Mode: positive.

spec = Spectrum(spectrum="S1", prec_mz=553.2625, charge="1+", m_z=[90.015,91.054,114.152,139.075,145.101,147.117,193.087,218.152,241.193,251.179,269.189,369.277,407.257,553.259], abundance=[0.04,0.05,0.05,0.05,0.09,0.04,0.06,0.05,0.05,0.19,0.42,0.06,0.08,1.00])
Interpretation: Fragments with one fitting formula: 147.117 C11H15+, 145.101 C11H13+, 91.054 C7H7+. Observed at 5.9 min.

spec = Spectrum(spectrum="S2", prec_mz=442.3375, charge="1+", m_z=[57.034,59.050,62.961,76.000,85.967,87.974,88.998,115.075,117.091,175.133,233.176,337.277,337.314], abundance=[0.07,1.00,0.04,0.04,0.04,0.04,0.04,0.08,0.63,0.26,0.10,0.08,0.15], annotation=["C3H5O+","C3H7O+","","","","","","C6H11O2+","C6H13O2+","C9H19O3+","","",""])
Interpretation: [M+NH4]+ of C21H44O8, probably PPG (7), CC(O)COC(C)COC(C)COC(C)COC(C)COC(C)COC(C)CO. Likely class: Organooxygen compounds. Estimated probability 0.84. Observed at 6.2 min.
Possible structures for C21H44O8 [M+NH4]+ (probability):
84% PPG (7), CC(O)COC(C)COC(C)COC(C)COC(C)COC(C)COC(C)CO
3% CC(O)COCC(C)OCC(C)OCC(C)OCC(C)OCC(C)OCC(C)O
13% something else

spec = Spectrum(spectrum="S3", prec_mz=803.3516, charge="1+", m_z=[69.055,71.050,85.029,85.084,129.055,249.164,267.174,269.189,283.172,285.184,288.055,350.268,355.100,409.274,417.226,545.273,563.283], abundance=[0.03,0.06,0.17,0.04,0.16,0.17,1.00,0.12,0.05,0.50,0.04,0.04,0.04,0.04,0.05,0.08,0.31], annotation=["","C4H7O+","C4H5O2+","","C6H9O3+","C19H21+","C19H23O+","C19H25O+","C16H27O2S+","C19H25O2+","","","C20H19O4S+","C27H37O3+","C24H33O6+","C30H41O9+","C30H43O10+"])
Interpretation: Ion formula probably C38H59O16S+. This scan alone may not settle the call. Estimated probability 0.74. Observed at 6.5 min.

spec = Spectrum(spectrum="S4", prec_mz=443.2462, charge="1+", m_z=[67.055,69.070,81.071,83.086,95.086,97.102,111.117,123.044,137.060,149.060,163.075,177.091,221.227,249.186,263.202,337.340,337.382,345.278], abundance=[0.03,0.03,0.03,0.04,0.05,0.06,0.02,1.00,0.03,0.37,0.19,0.04,0.05,0.03,0.03,0.03,0.05,0.52], annotation=["","","","C6H11+","C7H11+","C7H13+","","C7H7O2+","","C9H9O2+","C10H11O2+","C11H13O2+","C16H29+","","","","","C23H37O2+"])
Interpretation: Ion formula probably C23H39O6S+. Estimated probability 0.51. Observed at 6.8 min.

spec = Spectrum(spectrum="S5", prec_mz=440.4091, m_z=[95.086,109.101,123.117,189.163,190.167,191.179,192.182,203.179,204.182,205.194,206.198,217.195,249.185,250.188,283.263,300.289,340.320,440.410], abundance=[0.07,0.08,0.07,0.08,0.07,0.32,0.33,0.39,0.37,0.09,0.09,0.07,0.12,0.12,0.09,0.07,0.36,1.00], annotation=["C7H11+","C8H13+","C9H15+","C14H21+","","C14H23+","","C15H23+","","C15H25+","","C16H25+","","","C18H35O2+","C18H38NO2+","C21H42NO2+","C27H54NO3+ (precursor)"])
Interpretation: Ion formula probably C27H54NO3+. Estimated probability 0.72. Observed at 7.5 min.

spec = Spectrum(spectrum="S6", prec_mz=468.4406, charge="1+", m_z=[62.061,85.065,102.091,123.117,311.293,328.320,368.352,412.377,468.440], abundance=[0.05,0.02,0.02,0.02,0.13,0.09,0.58,0.02,1.00], annotation=["C2H8NO+","","C5H12NO+","","C20H39O2+","C20H42NO2+","C23H46NO2+","","C29H58NO3+ (precursor)"])
Interpretation: Likely CCCCCCCCCCCCCCCCCC(=O)OCCN1C(C)(C)CC(O)CC1(C)C or a close isomer (C29H57NO3, [M+H]+). Likely class: Fatty Acyls. Estimated probability 0.70. Observed at 7.6 min.
Possible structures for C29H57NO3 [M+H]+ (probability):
70% CCCCCCCCCCCCCCCCCC(=O)OCCN1C(C)(C)CC(O)CC1(C)C
30% something else

spec = Spectrum(spectrum="S7", prec_mz=885.5505, charge="1+", m_z=[519.237,547.233,579.259,606.246,607.254,857.556,885.550], abundance=[0.02,0.87,0.12,0.23,1.00,0.05,0.11], annotation=["","C33H31N4O4+","C34H35N4O5+","C35H34N4O6+•","C35H35N4O6+","C54H73N4O5+","C55H73N4O6+ (precursor)"])
Interpretation: Tentatively Pheophytin-b, C=Cc1c(C)c2cc3nc(c4c5[nH]c(cc6nc(cc1[nH]2)C(C=O)=C6CC)c(C)c5C(=O)C4C(=O)OC)C(CCC(=O)OCC=C(C)CCCC(C)CCCC(C)CCCC(C)C)C3C or a related isomer (C55H72N4O6, [M+H]+). Likely class: Tetrapyrroles and derivatives. Estimated probability 0.67. Observed at 7.7 min.
Possible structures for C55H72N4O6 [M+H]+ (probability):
67% Pheophytin-b, C=Cc1c(C)c2cc3nc(c4c5[nH]c(cc6nc(cc1[nH]2)C(C=O)=C6CC)c(C)c5C(=O)C4C(=O)OC)C(CCC(=O)OCC=C(C)CCCC(C)CCCC(C)CCCC(C)C)C3C
33% something else

spec = Spectrum(spectrum="S8", prec_mz=571.4712, charge="1+", m_z=[55.055,57.071,67.055,69.070,71.086,79.055,81.070,83.086,93.070,95.086,97.101,107.086,109.101,111.117,121.101,135.117,261.221,571.471], abundance=[0.13,0.14,0.12,0.27,0.09,0.12,0.21,0.35,0.20,0.20,0.32,0.14,0.09,0.14,0.19,0.12,0.08,1.00], annotation=["C4H7+","C4H9+","C5H7+","C5H9+","C5H11+","C6H7+","C6H9+","C6H11+","C7H9+","C7H11+","C7H13+","C8H11+","C8H13+","C8H15+","C9H13+","C10H15+","C18H29O+","C37H63O4+ (precursor)"])
Interpretation: Ion formula probably C37H63O4+. Observed at 7.7 min.

spec = Spectrum(spectrum="S9", prec_mz=901.5449, charge="1+", m_z=[69.071,517.223,535.237,545.218,547.231,549.217,562.220,563.227,573.215,591.217,595.251,605.239,621.236,622.241,623.248,846.740,873.548,901.543], abundance=[0.02,0.03,0.02,0.19,0.03,0.02,0.03,0.68,0.08,0.08,0.03,0.38,0.02,0.22,1.00,0.02,0.03,0.15], annotation=["","","","C33H29N4O4+","","","","C33H31N4O5+","","","","C35H33N4O6+","","C35H34N4O7+•","C35H35N4O7+","","","C55H73N4O7+ (precursor)"])
Interpretation: Tentatively C=CC1=C(C)C2=NC1=CC1=NC(=C(CC)C1=CO)C=c1[nH]c3c(c1C)C(=O)C(O)(C(=O)OC)C=3C1=NC(=C2)C(C)C1CCC(=O)OCC=C(C)CCCC(C)CCCC(C)CCCC(C)C or a related isomer (C55H72N4O7, [M+H]+). Estimated probability 0.50. Observed at 7.8 min.
Possible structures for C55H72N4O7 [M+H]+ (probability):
50% C=CC1=C(C)C2=NC1=CC1=NC(=C(CC)C1=CO)C=c1[nH]c3c(c1C)C(=O)C(O)(C(=O)OC)C=3C1=NC(=C2)C(C)C1CCC(=O)OCC=C(C)CCCC(C)CCCC(C)CCCC(C)C
50% something else

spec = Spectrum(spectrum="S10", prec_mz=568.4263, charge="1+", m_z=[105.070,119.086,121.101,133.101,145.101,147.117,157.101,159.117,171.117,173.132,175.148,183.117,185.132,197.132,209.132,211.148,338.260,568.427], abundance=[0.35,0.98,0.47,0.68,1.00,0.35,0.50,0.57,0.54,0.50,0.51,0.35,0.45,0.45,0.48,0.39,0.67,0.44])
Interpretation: Candidate ion formulas, none certain: C36H59NO2P+ (100% of fragment height). Fragments with one fitting formula: 173.132 C13H17+, 171.117 C13H15+, 159.117 C12H15+, 157.101 C12H13+, 147.117 C11H15+, 145.101 C11H13+, 133.101 C10H13+, 121.101 C9H13+, 119.086 C9H11+, 105.070 C8H9+. Observed at 8.0 min.

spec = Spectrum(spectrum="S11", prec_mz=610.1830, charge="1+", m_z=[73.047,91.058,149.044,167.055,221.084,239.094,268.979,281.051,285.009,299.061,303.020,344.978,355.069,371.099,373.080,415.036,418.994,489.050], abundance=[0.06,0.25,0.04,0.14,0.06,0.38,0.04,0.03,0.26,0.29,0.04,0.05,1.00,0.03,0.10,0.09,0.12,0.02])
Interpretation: Likely siloxane background ion. Estimated probability 0.95. Observed at 8.0 min.

spec = Spectrum(spectrum="S12", prec_mz=885.5496, charge="1+", m_z=[547.233,579.259,606.246,607.253,857.555,885.549], abundance=[0.86,0.13,0.24,1.00,0.05,0.10], annotation=["C33H31N4O4+","C34H35N4O5+","C35H34N4O6+•","C35H35N4O6+","C54H73N4O5+","C55H73N4O6+ (precursor)"])
Interpretation: Tentatively Pheophytin-b, C=Cc1c(C)c2cc3nc(c4c5[nH]c(cc6nc(cc1[nH]2)C(C=O)=C6CC)c(C)c5C(=O)C4C(=O)OC)C(CCC(=O)OCC=C(C)CCCC(C)CCCC(C)CCCC(C)C)C3C or a related isomer (C55H72N4O6, [M+H]+). Estimated probability 0.67. Observed at 8.0 min.
Possible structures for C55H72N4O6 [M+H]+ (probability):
67% Pheophytin-b, C=Cc1c(C)c2cc3nc(c4c5[nH]c(cc6nc(cc1[nH]2)C(C=O)=C6CC)c(C)c5C(=O)C4C(=O)OC)C(CCC(=O)OCC=C(C)CCCC(C)CCCC(C)CCCC(C)C)C3C
33% something else

spec = Spectrum(spectrum="S13", prec_mz=714.5505, charge="1+", m_z=[59.050,95.086,119.085,121.101,135.117,233.226,245.225,250.252,262.252,272.258,280.263,504.475,516.477,518.493,534.487,573.486,696.543], abundance=[0.03,0.02,0.03,0.03,0.02,0.05,0.04,0.06,1.00,0.06,0.09,0.03,0.19,0.05,0.12,0.02,0.02], annotation=["","","","","","C17H29+","C18H29+","C17H32N+","C18H32N+","C16H34NO2+","C18H34NO+","","C34H62NO2+","C34H64NO2+","C34H64NO3+","",""])
Interpretation: A weak lead: HexCer 34:2;O3, C40H75NO9, [M+H]+. Estimated probability 0.63. Observed at 8.1 min.

spec = Spectrum(spectrum="S14", prec_mz=903.5593, charge="1+", m_z=[503.244,521.257,537.250,538.256,546.223,547.235,563.229,564.236,565.244,581.279,606.247,607.249,623.246,624.255,625.263,745.721,885.554,903.559], abundance=[0.17,0.13,0.43,0.47,0.05,0.10,0.05,0.11,0.45,0.15,0.13,0.35,0.06,0.24,1.00,0.06,0.15,0.45], annotation=["","C34H35NO4+•","C32H33N4O4+","C29H36N3O7+","C30H32N3O7+","","C33H31N4O5+","","C33H33N4O5+","C36H39NO6+•","","","","C35H36N4O7+•","","","C55H73N4O6+","C55H75N4O7+ (precursor)"])
Interpretation: Ion formula probably C55H75N4O7+. Likely class: Tetrapyrroles and derivatives. Estimated probability 0.75. Observed at 8.2 min.

spec = Spectrum(spectrum="S15", prec_mz=766.5298, charge="1+", m_z=[57.071,71.086,73.065,85.102,87.044,89.060,121.065,131.070,133.086,147.080,165.091,175.096,177.112,195.003,247.205,273.220,291.231,766.528], abundance=[0.10,0.33,0.06,0.23,0.28,1.00,0.09,0.09,0.80,0.06,0.08,0.08,0.24,0.24,0.22,0.06,0.42,0.07], annotation=["C4H9+","C5H11+","C4H9O+","C6H13+","C4H7O2+","C4H9O2+","C8H9O+","C6H11O3+","C6H13O3+","C10H11O+","C10H13O2+","C8H15O4+","C8H17O4+","","C17H27O+","","C19H31O2+","C39H76NO13+ (precursor)"])
Interpretation: Tentatively CCCCCCCCCc1ccc(OCCOCCOCCOCCOCCOCCOCCOCCOCCOCCOCCOCCO)cc1 or a related isomer (C39H72O13, [M+NH4]+). Estimated probability 0.52. Observed at 8.4 min.
Possible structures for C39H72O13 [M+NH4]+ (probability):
33% CCCCCCCCCc1ccc(OCCOCCOCCOCCOCCOCCOCCOCCOCCOCCOCCOCCO)cc1
4% CCCCCCC(C)(C)c1ccc(OCCOCCOCCOCCOCCOCCOCCOCCOCCOCCOCCOCCO)cc1
63% something else

spec = Spectrum(spectrum="S16", prec_mz=901.5450, charge="1+", m_z=[69.070,517.222,529.220,545.218,547.233,563.228,573.214,579.257,591.231,595.250,605.238,622.240,623.248,747.003,747.126,873.548,901.545], abundance=[0.03,0.03,0.02,0.17,0.03,0.62,0.06,0.03,0.05,0.04,0.40,0.25,1.00,0.04,0.03,0.03,0.15], annotation=["","","","C33H29N4O4+","","C33H31N4O5+","C34H29N4O5+","","","","C35H33N4O6+","C35H34N4O7+•","C35H35N4O7+","","","","C55H73N4O7+ (precursor)"])
Interpretation: Ion formula probably C55H73N4O7+. Estimated probability 0.64. Observed at 8.4 min.
Possible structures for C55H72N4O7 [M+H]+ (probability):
50% C=CC1=C(C)C2=NC1=CC1=NC(=C(CC)C1=CO)C=c1[nH]c3c(c1C)C(=O)C(O)(C(=O)OC)C=3C1=NC(=C2)C(C)C1CCC(=O)OCC=C(C)CCCC(C)CCCC(C)CCCC(C)C
50% something else

spec = Spectrum(spectrum="S17", prec_mz=722.5034, charge="1+", m_z=[57.071,59.050,71.086,85.101,87.044,89.060,121.065,131.070,133.086,147.080,165.091,175.096,177.112,209.117,247.205,291.232,335.258,722.503], abundance=[0.12,0.06,0.31,0.21,0.28,1.00,0.08,0.13,0.90,0.09,0.09,0.07,0.29,0.06,0.27,0.48,0.08,0.07], annotation=["C4H9+","C3H7O+","C5H11+","C6H13+","C4H7O2+","C4H9O2+","C8H9O+","C6H11O3+","C6H13O3+","C10H11O+","C10H13O2+","C8H15O4+","C8H17O4+","C12H17O3+","C17H27O+","C19H31O2+","C21H35O3+","C37H72NO12+ (precursor)"])
Interpretation: Tentatively CCCCCCCCCc1ccc(OCCOCCOCCOCCOCCOCCOCCOCCOCCOCCOCCO)cc1 or a related isomer (C37H68O12, [M+NH4]+). Estimated probability 0.52. Observed at 8.4 min.
Possible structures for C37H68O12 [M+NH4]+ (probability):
37% CCCCCCCCCc1ccc(OCCOCCOCCOCCOCCOCCOCCOCCOCCOCCOCCO)cc1
11% CCCCCCC(C)(C)c1ccc(OCCOCCOCCOCCOCCOCCOCCOCCOCCOCCOCCO)cc1
6% CCC(C)CCC(CC)c1ccc(OCCOCCOCCOCCOCCOCCOCCOCCOCCOCCOCCO)cc1
46% something else

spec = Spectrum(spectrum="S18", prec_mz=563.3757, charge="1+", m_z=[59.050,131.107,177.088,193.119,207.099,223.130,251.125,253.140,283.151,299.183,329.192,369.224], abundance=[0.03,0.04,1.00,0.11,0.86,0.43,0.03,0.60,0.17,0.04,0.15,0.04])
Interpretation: Candidate ion formulas, none certain: C27H56NaO10+ (90% of fragment height). If right, neutral C27H56O10, [M+Na]+. Observed at 8.4 min.

spec = Spectrum(spectrum="S19", prec_mz=571.4714, charge="1+", m_z=[55.055,57.071,67.055,69.070,71.086,79.055,81.070,83.086,93.070,95.086,97.101,107.086,109.101,111.117,121.101,135.117,261.221,571.471], abundance=[0.17,0.15,0.20,0.31,0.14,0.15,0.27,0.43,0.23,0.24,0.38,0.19,0.11,0.15,0.25,0.16,0.10,1.00], annotation=["C4H7+","C4H9+","C5H7+","C5H9+","C5H11+","C6H7+","C6H9+","C6H11+","C7H9+","C7H11+","C7H13+","C8H11+","C8H13+","C8H15+","C9H13+","C10H15+","C18H29O+","C37H63O4+ (precursor)"])
Interpretation: Ion formula probably C37H63O4+. Observed at 8.4 min.

spec = Spectrum(spectrum="S20", prec_mz=678.4774, charge="1+", m_z=[57.071,71.086,85.102,87.044,89.060,121.065,131.070,133.086,147.080,165.091,175.097,177.112,184.073,191.105,247.205,291.231,661.449,678.472], abundance=[0.14,0.32,0.22,0.21,1.00,0.14,0.09,0.93,0.08,0.13,0.09,0.24,0.11,0.08,0.29,0.51,0.09,0.07], annotation=["C4H9+","C5H11+","C6H13+","C4H7O2+","C4H9O2+","C8H9O+","C6H11O3+","C6H13O3+","C10H11O+","C10H13O2+","C8H15O4+","C8H17O4+","C9H12O4+•","","C17H27O+","C19H31O2+","C35H65O11+","C35H68NO11+ (precursor)"])
Interpretation: Tentatively CC(C)CCCCCCc1ccc(OCCOCCOCCOCCOCCOCCOCCOCCOCCOCCO)cc1 or a related isomer (C35H64O11, [M+NH4]+). Likely class: Phenol ethers. Estimated probability 0.52. Observed at 8.4 min.
Possible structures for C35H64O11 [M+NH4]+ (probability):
29% CCCCCCCCCc1ccc(OCCOCCOCCOCCOCCOCCOCCOCCOCCOCCO)cc1
14% CCCCCCC(C)(C)c1ccc(OCCOCCOCCOCCOCCOCCOCCOCCOCCOCCO)cc1
6% CC(C)C(C)CC(C)(C)c1ccc(OCCOCCOCCOCCOCCOCCOCCOCCOCCOCCO)cc1
3% CC(C)CCCCCCc1ccc(OCCOCCOCCOCCOCCOCCOCCOCCOCCOCCO)cc1
48% something else

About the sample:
Organism: Ruscus aculeatus
Instrument: Orbitrap Fusion
Study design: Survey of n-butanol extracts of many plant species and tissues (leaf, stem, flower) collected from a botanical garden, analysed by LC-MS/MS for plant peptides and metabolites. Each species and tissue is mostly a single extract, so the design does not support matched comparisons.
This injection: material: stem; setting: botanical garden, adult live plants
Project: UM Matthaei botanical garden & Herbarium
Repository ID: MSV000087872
